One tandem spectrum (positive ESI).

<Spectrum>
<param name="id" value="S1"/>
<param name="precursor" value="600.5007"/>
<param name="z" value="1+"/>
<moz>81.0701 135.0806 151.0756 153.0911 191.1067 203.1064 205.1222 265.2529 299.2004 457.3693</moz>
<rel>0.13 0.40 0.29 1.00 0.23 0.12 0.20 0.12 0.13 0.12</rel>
<ann>"C6H9+" "C9H11O+" "C9H11O2+" "C9H13O2+" "C12H15O2+" "C13H15O2+" "C13H17O2+" "C18H33O+" "C20H27O2+" "C30H49O3+"</ann>
</Spectrum>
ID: Tentative composition C38H66NO4+. Estimated probability 0.55. Observed at 670 s.

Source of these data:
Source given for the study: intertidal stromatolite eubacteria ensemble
Mass spectrometer: Q Exactive
Study design: Stromatolite samples from an intertidal pool were profiled by LC-MS/MS for natural products. Four subsamples (flags) were extracted, and one bulk extract was separated into C18 flash chromatography fractions.
Preparation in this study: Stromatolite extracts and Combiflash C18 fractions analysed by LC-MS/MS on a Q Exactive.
Setting: intertidal pool
Title: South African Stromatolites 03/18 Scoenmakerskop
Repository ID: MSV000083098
